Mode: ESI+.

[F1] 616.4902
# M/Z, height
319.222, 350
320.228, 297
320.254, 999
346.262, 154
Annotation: Best ion formula, uncertain: C31H68NO10+. The selected precursor is its M+2 isotope peak. It comes off at 7.7 min.

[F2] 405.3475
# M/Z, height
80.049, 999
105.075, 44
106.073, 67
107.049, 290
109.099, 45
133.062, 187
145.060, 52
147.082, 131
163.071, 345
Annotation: Fragments with one fitting formula: 145.060 C5H9N2O3+, 80.049 C5H6N+. No confident formula. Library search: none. It comes off at 7.7 min.

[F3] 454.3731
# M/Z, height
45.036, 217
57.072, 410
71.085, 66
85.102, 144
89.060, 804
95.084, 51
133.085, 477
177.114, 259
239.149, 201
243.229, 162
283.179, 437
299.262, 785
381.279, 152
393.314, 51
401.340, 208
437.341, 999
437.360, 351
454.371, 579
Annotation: The ion is C23H52NO7+. This scan alone may not settle the call. It comes off at 7.7 min.

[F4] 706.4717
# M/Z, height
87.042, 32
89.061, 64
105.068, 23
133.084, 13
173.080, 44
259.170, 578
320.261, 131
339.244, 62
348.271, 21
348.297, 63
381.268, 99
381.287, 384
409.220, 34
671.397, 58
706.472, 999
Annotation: Best ion formula, uncertain: C36H68NO12+. This spectrum alone may not be enough to confirm it. It comes off at 7.7 min.
Peaks:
173.080 C8H13O4+
259.170 C17H23O2+
381.268 C25H35NO2+•
381.287 C22H39NO4+•
706.472 C36H68NO12+ precursor

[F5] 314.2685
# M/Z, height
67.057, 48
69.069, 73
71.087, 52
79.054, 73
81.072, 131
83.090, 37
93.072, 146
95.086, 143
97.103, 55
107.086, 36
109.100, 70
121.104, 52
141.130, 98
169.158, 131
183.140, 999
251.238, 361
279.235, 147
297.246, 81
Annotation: The ion is C18H36NO3+. This scan alone may not settle the call. Much of the strong signal is not assigned to this ion. It comes off at 7.7 min.

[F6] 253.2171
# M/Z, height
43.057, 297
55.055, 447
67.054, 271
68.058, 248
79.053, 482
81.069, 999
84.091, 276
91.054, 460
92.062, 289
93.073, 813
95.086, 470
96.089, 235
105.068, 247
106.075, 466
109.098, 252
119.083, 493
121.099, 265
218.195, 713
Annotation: Best ion formula, uncertain: C16H29O2+. Much of the strong signal is not assigned to this ion. It comes off at 7.7 min.

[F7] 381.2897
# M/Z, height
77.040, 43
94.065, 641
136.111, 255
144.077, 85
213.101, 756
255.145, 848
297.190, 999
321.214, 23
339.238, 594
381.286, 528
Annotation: Fragments with one fitting formula: 136.111 C9H14N+, 94.065 C6H8N+. No confident formula. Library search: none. It comes off at 7.7 min.

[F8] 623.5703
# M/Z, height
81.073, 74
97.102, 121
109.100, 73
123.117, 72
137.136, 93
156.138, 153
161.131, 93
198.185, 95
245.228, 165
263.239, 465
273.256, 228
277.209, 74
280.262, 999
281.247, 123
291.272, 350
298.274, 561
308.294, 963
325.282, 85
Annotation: Fragments with one fitting formula: 123.117 C9H15+. No confident formula. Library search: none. It comes off at 7.6 min.

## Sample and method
Source given for the study: unidentified soil organisms
Mass spectrometer: TripleTOF 5600
Material: soil
Method: positive mode, TripleTOF 5600
Data set: Nitrogen deposition soil samples
Keywords: untargeted soil metabolomics
Accession: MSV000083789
